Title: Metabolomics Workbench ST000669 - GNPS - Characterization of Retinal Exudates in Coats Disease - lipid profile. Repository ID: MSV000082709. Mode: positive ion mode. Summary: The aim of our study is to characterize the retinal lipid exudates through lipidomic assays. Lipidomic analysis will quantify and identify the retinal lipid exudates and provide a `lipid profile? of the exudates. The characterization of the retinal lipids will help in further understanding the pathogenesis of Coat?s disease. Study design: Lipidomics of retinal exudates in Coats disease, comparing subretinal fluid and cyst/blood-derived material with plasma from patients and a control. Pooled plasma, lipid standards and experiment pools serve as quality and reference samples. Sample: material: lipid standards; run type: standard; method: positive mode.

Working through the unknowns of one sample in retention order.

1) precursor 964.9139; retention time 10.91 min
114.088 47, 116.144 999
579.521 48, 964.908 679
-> Tentative composition C61H120NO6+. What was isolated is the M+2 isotope of that ion. Estimated probability 0.59.

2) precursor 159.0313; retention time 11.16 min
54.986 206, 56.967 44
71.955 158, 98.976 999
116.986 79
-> Likely inorganic or metal-containing ion. Estimated probability 0.80.

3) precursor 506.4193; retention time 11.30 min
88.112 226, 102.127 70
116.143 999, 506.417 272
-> Formula candidates: C31H56NO4+ 0.74. Top candidate: [M+H]+ of C31H55NO4. If C31H56NO4+: assigned ions: 116.143 C7H18N+, 102.127 C6H16N+, 88.112 C5H14N+.

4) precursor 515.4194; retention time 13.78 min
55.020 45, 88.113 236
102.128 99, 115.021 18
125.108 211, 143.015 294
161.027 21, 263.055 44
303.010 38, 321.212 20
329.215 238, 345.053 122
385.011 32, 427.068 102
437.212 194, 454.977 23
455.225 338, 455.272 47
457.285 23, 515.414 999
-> Low-mass fragments fit 125.108 C7H13N2+, 102.128 C6H16N+, 88.113 C5H14N+.

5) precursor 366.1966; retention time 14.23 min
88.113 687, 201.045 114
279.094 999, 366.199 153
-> Formula candidates: C24H29ClN+ 0.08. Low-mass fragments fit 88.113 C5H14N+.
